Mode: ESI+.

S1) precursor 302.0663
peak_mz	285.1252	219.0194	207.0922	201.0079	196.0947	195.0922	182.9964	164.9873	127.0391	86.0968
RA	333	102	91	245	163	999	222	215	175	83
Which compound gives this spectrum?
By mass alone: 127.0391 C6H7O3+, 86.0968 C5H12N+. Observed at 3.5 min.

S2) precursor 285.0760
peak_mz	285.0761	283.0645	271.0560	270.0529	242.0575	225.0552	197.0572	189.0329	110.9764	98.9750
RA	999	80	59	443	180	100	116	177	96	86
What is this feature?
Tentatively Glycitein, COc1cc2c(=O)c(-c3ccc(O)cc3)coc2cc1O or a related isomer (C16H12O5, [M+H]+). Estimated probability 0.58. Observed at 3.8 min.
Peak assignments: 285.0761 = C16H13O5+ (precursor); 270.0529 = C15H10O5+•; 242.0575 = C14H10O4+•; 225.0552 = C14H9O3+ (loss of C2H4O2)

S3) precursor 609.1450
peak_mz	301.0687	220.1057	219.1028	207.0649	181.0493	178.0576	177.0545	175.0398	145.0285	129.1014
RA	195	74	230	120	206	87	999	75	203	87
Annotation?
Tentative composition C27H29O16+. Estimated probability 0.73. Observed at 4.2 min.
Peak assignments: 219.1028 = C13H15O3+; 207.0649 = C11H11O4+; 181.0493 = C9H9O4+; 177.0545 = C10H9O3+; 175.0398 = C10H7O3+; 145.0285 = C9H5O2+

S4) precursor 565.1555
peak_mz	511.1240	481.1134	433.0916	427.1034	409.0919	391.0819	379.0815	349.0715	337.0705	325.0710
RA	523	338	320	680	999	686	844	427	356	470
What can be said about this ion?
Ion formula C26H29O14+; adduct and structure open. Class: Flavonoids. Estimated probability 1.00. Observed at 3.8 min.
Peak assignments: 511.1240 = C26H23O11+ (loss of 3 H2O); 481.1134 = C25H21O10+ (loss of CH8O4); 433.0916 = C24H17O8+; 427.1034 = C22H19O9+; 337.0705 = C19H13O6+; 325.0710 = C18H13O6+

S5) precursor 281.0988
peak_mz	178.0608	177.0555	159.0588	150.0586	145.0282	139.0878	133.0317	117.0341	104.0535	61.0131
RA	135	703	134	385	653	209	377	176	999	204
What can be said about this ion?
Tentatively H-met-met-oh, CSCCC(N)C(=O)NC(CCSC)C(=O)O or a related isomer (C10H20N2O3S2, [M+H]+). Estimated probability 0.51. Observed at 3.5 min.
Peak assignments: 159.0588 = C6H11N2OS+; 150.0586 = C5H12NO2S+; 145.0282 = C9H5O2+; 139.0878 = C7H11N2O+; 133.0317 = C5H9O2S+; 117.0341 = C8H5O+; 104.0535 = C4H10NS+

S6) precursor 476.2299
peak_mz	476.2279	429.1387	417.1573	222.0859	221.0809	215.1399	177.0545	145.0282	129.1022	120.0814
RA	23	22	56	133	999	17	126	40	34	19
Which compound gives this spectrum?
Tentative composition C25H34NO8+. Estimated probability 0.62. Observed at 3.7 min.
Peak assignments: 476.2279 = C25H34NO8+ (precursor); 221.0809 = C12H13O4+; 177.0545 = C10H9O3+; 145.0282 = C9H5O2+

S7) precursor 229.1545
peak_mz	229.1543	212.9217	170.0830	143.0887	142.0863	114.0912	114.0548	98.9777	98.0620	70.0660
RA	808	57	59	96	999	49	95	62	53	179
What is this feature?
Ion formula C11H21N2O3+; adduct and structure open. A better scan would help confirm this. Estimated probability 0.95. Observed at 0.8 min.
Peak assignments: 229.1543 = C11H21N2O3+ (precursor); 142.0863 = C7H12NO2+ (loss of C4H9NO); 114.0912 = C6H12NO+; 114.0548 = C5H8NO2+; 70.0660 = C4H8N+
Candidates for C11H20N2O3 [M]+, with the chance of each: Tmap, CC(C(=O)N1CCCC1C(=O)[O-])[N+](C)(C)C (0.22); other (0.78)

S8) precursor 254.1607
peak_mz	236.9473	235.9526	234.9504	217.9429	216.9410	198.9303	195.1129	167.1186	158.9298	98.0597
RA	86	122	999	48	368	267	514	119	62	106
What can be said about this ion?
By mass alone: 167.1186 C9H15N2O+. Observed at 1.7 min.

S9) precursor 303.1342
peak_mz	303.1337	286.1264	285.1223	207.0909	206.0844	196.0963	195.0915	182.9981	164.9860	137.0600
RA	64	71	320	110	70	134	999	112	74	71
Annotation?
Tentatively Aspergillspin B, OCC(O)C(O)CC(O)c1nccc2c1[nH]c1ccccc12 (C16H18N2O4, [M+H]+). Class: Harmala alkaloids. Estimated probability 0.60. Observed at 3.5 min.
Peak assignments: 303.1337 = C16H19N2O4+ (precursor); 195.0915 = C13H11N2+; 137.0600 = C8H9O2+
Candidates for C16H18N2O4 [M+H]+, with the chance of each: Aspergillspin B, OCC(O)C(O)CC(O)c1nccc2c1[nH]c1ccccc12 (0.60); other (0.40)

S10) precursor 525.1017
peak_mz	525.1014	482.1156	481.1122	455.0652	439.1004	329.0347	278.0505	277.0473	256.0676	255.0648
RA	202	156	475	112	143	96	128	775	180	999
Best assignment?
Likely Malonyldaidzin, O=C(O)CC(=O)OCC1OC(Oc2ccc3c(=O)c(-c4ccc(O)cc4)coc3c2)C(O)C(O)C1O or a close isomer (C24H22O12, [M+Na]+). Estimated probability 0.80. Observed at 4.1 min.
Peak assignments: 525.1014 = C24H22NaO12+ (precursor); 481.1122 = C23H22NaO10+ (loss of CO2); 439.1004 = C21H20NaO9+ (loss of C3H2O3); 277.0473 = C15H10NaO4+; 255.0648 = C15H11O4+
Candidates for C24H22O12 [M+Na]+, with the chance of each: Malonyldaidzin, O=C(O)CC(=O)OCC1OC(Oc2ccc3c(=O)c(-c4ccc(O)cc4)coc3c2)C(O)C(O)C1O (0.42); O=C(O)CC(=O)OCC1OC(Oc2cc(O)c3c(=O)c(-c4ccccc4)coc3c2)C(O)C(O)C1O (0.07); other (0.51)

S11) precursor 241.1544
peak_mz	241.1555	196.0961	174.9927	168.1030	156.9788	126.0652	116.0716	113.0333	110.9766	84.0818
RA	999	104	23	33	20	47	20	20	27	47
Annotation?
Ion formula C12H21N2O3+; adduct and structure open. A better scan would help confirm this. Observed at 0.6 min.

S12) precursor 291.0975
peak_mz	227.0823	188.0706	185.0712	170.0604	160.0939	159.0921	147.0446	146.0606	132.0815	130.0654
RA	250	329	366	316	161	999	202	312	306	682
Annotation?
Tentatively Malonyltryptophan, O=C(O)CC(=O)NC(Cc1c[nH]c2ccccc12)C(=O)O (C14H14N2O5, [M+H]+). Class: Carboxylic acids and derivatives. Estimated probability 0.65. Observed at 3.9 min.
Peak assignments: 227.0823 = C13H11N2O2+ (loss of CH2O2 + H2O); 188.0706 = C11H10NO2+; 185.0712 = C11H9N2O+; 170.0604 = C11H8NO+; 159.0921 = C10H11N2+; 147.0446 = C9H7O2+; 146.0606 = C9H8NO+; 132.0815 = C9H10N+; 130.0654 = C9H8N+
Candidates for C14H14N2O5 [M+H]+, with the chance of each: Malonyltryptophan, O=C(O)CC(=O)NC(Cc1c[nH]c2ccccc12)C(=O)O (0.65); other (0.35)

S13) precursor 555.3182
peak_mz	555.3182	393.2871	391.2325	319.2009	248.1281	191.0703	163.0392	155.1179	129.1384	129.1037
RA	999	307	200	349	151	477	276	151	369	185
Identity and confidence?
Likely formula C30H42N4O6 ([M+H]+, ion C30H43N4O6+). Estimated probability 0.90. Observed at 3.6 min.
Peak assignments: 555.3182 = C30H43N4O6+ (precursor); 393.2871 = C21H37N4O3+; 248.1281 = C14H18NO3+; 191.0703 = C11H11O3+; 163.0392 = C9H7O3+; 155.1179 = C8H15N2O+; 129.1384 = C7H17N2+

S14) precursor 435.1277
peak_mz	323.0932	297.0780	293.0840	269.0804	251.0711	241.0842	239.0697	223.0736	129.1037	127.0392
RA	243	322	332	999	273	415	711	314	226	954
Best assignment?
By mass alone: 127.0392 C6H7O3+. Observed at 3.4 min.

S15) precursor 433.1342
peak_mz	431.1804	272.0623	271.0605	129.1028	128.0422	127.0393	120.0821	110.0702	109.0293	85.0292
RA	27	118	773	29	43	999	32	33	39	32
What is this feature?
Likely Licoagroside B, Cc1occc(=O)c1OC1OC(COC(=O)CC(C)(O)CC(=O)O)C(O)C(O)C1O or a close isomer (C18H24O12, [M+H]+). Estimated probability 0.71. Observed at 3.5 min.
Peak assignments: 271.0605 = C15H11O5+; 127.0393 = C6H7O3+
Candidates for C18H24O12 [M+H]+, with the chance of each: Licoagroside B, Cc1occc(=O)c1OC1OC(COC(=O)CC(C)(O)CC(=O)O)C(O)C(O)C1O (0.39); other (0.61)

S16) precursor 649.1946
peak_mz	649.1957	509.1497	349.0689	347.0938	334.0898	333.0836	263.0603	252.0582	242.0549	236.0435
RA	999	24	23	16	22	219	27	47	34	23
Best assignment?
Ion formula C25H38NaO18+; adduct and structure open. Observed at 3.0 min.

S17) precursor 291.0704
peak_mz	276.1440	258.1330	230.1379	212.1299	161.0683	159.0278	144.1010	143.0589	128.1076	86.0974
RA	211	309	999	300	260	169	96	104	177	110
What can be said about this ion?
Ion formula C10H12N4NaO5+; adduct and structure open. Some main peaks are unassigned, so the spectrum may be mixed. Observed at 0.7 min.

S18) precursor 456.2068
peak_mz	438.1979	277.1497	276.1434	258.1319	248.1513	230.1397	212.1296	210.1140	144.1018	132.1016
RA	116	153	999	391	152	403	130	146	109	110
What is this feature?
Losses from the precursor: C6H12O6 to 276.1434, C12H20O10 to 132.1016. By mass alone: 144.1018 C7H14NO2+, 132.1016 C6H14NO2+. Observed at 0.7 min.

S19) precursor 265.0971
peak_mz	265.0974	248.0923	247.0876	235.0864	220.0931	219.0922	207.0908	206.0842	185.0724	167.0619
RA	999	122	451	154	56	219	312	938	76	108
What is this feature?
[M+H]+ of C16H12N2O2, probably Perlolyrine, OCc1ccc(-c2nccc3c2[nH]c2ccccc23)o1. Estimated probability 0.74. Observed at 4.1 min.
Peak assignments: 265.0974 = C16H13N2O2+ (precursor); 247.0876 = C16H11N2O+ (loss of H2O); 235.0864 = C15H11N2O+ (loss of CH2O); 219.0922 = C15H11N2+ (loss of CH2O2); 206.0842 = C14H10N2+•
Candidates for C16H12N2O2 [M+H]+, with the chance of each: Perlolyrine, OCc1ccc(-c2nccc3c2[nH]c2ccccc23)o1 (0.74); other (0.26)

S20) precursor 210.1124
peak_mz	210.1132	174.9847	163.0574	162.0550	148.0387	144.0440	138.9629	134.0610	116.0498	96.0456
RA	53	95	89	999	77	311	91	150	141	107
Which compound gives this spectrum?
Tentative composition C11H16NO3+. The call may need more than this one scan. Estimated probability 0.78. Observed at 3.4 min.
Peak assignments: 210.1132 = C11H16NO3+ (precursor); 162.0550 = C9H8NO2+ (loss of C2H8O); 148.0387 = C8H6NO2+ (loss of C3H10O); 144.0440 = C9H6NO+ (loss of C2H10O2); 134.0610 = C8H8NO+ (loss of C3H8O2); 116.0498 = C8H6N+ (loss of C3H10O3)

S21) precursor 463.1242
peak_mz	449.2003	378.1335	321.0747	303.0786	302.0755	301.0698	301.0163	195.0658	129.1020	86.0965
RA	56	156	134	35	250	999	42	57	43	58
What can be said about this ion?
Ion formula C22H23O11+; adduct and structure open. Observed at 3.6 min.

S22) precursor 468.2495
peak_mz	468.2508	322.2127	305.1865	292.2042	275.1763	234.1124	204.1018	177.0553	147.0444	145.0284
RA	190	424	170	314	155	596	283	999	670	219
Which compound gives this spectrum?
Tentatively COc1cc(C=CC(=O)NCCCCN(CCCN)C(=O)C=Cc2ccc(O)cc2)ccc1O or a related isomer (C26H33N3O5, [M+H]+). Class: Cinnamic acids and derivatives. Estimated probability 0.53. Observed at 4.0 min.
Peak assignments: 468.2508 = C26H34N3O5+ (precursor); 322.2127 = C17H28N3O3+; 305.1865 = C17H25N2O3+; 292.2042 = C18H28O3+•; 275.1763 = C16H23N2O2+; 234.1124 = C13H16NO3+; 204.1018 = C12H14NO2+; 177.0553 = C10H9O3+; 147.0444 = C9H7O2+; 145.0284 = C9H5O2+
Candidates for C26H33N3O5 [M+H]+, with the chance of each: COc1cc(C=CC(=O)NCCCCN(CCCN)C(=O)C=Cc2ccc(O)cc2)ccc1O (0.12); COc1cc(C=CC(=O)NCCCCNCCCNC(=O)C=Cc2ccc(O)cc2)ccc1O (0.11); COc1cc(C=CC(=O)N(CCCCN)CCCNC(=O)C=Cc2ccc(O)cc2)ccc1O (0.10); COc1cc(C=CC(=O)NCCCNCCCCNC(=O)C=Cc2ccc(O)cc2)ccc1O (0.05); other (0.62)

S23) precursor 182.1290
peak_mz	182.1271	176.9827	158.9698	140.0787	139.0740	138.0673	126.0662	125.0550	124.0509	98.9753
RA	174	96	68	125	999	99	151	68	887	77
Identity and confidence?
Tentative composition C9H16N3O+. The call may need more than this one scan. Estimated probability 0.84. Observed at 3.8 min.
Peak assignments: 182.1271 = C9H16N3O+ (precursor); 139.0740 = C6H9N3O+•; 138.0673 = C6H8N3O+ (loss of C3H8); 126.0662 = C5H8N3O+ (loss of C4H8); 124.0509 = C5H6N3O+ (loss of C4H10)

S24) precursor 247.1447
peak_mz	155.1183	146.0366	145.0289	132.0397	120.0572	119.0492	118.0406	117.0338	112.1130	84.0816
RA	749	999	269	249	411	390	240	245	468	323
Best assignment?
By mass alone: 155.1183 C8H15N2O+. Observed at 3.7 min.

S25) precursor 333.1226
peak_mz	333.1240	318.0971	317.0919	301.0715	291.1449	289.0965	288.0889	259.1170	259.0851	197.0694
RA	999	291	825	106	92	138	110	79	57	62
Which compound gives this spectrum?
Likely formula C20H16N2O3 ([M+H]+, ion C20H17N2O3+). Estimated probability 0.85. Observed at 3.9 min.
Peak assignments: 333.1240 = C20H17N2O3+ (precursor); 317.0919 = C19H13N2O3+ (loss of CH4); 288.0889 = C18H12N2O2+•

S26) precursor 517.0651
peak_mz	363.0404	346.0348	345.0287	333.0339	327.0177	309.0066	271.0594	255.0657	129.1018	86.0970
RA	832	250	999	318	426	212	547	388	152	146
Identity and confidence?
By mass alone: 86.0970 C5H12N+. Observed at 4.1 min.

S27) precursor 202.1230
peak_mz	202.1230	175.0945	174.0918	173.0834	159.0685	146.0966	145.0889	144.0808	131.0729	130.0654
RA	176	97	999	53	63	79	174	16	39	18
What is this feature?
Tentatively 6-ethoxy-2,4-dimethylquinoline, CCOc1ccc2nc(C)cc(C)c2c1 (C13H15NO, [M+H]+). Estimated probability 0.68. Observed at 4.0 min.
Peak assignments: 202.1230 = C13H16NO+ (precursor); 174.0918 = C11H12NO+ (loss of C2H4); 146.0966 = C10H12N+ (loss of C3H4O); 145.0889 = C10H11N+•
Candidates for C13H15NO [M+H]+, with the chance of each: 6-ethoxy-2,4-dimethylquinoline, CCOc1ccc2nc(C)cc(C)c2c1 (0.68); other (0.32)

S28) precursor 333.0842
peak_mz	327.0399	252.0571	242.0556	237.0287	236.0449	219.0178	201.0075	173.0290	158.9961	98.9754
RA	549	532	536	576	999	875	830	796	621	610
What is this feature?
Not annotated. Observed at 3.0 min.

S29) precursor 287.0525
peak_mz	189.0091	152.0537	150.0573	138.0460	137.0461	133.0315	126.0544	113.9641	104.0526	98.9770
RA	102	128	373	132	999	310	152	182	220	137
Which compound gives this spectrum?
By mass alone: 137.0461 C5H5N4O+. Observed at 0.5 min.

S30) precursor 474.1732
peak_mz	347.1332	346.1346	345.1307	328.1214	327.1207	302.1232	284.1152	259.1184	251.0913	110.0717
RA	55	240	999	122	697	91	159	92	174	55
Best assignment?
[M+H]+ of C20H23N7O7, probably Folinic acid, Nc1nc(=O)c2c([nH]1)NCC(CNc1ccc(C(=O)NC(CCC(=O)O)C(=O)O)cc1)N2C=O. Class: Carboxylic acids and derivatives. Estimated probability 0.72. Observed at 3.3 min.
Peak assignments: 345.1307 = C15H17N6O4+; 327.1207 = C15H15N6O3+ (*C(=O)c1ccc(NCC2CNc3[nH]c(N)nc(=O)c3N2C=O)cc1); 302.1232 = C13H20NO7+; 284.1152 = C14H14N5O2+; 251.0913 = C13H15O5+; 110.0717 = C5H8N3+
Candidates for C20H23N7O7 [M+H]+, with the chance of each: Folinic acid, Nc1nc(=O)c2c([nH]1)NCC(CNc1ccc(C(=O)NC(CCC(=O)O)C(=O)O)cc1)N2C=O (0.72); CN1C(=O)c2nc(N)nc(=O)n2CC1CNc1ccc(C(=O)NC(CCC(=O)O)C(=O)O)cc1 (0.05); 10-Formyltetrahydrofolate, Nc1nc2c(c(=O)[nH]1)NC(CN(C=O)c1ccc(C(=O)NC(CCC(=O)O)C(=O)O)cc1)CN2 (0.03); other (0.20)

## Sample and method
Species: Mus musculus
MS platform: maXis
Preparation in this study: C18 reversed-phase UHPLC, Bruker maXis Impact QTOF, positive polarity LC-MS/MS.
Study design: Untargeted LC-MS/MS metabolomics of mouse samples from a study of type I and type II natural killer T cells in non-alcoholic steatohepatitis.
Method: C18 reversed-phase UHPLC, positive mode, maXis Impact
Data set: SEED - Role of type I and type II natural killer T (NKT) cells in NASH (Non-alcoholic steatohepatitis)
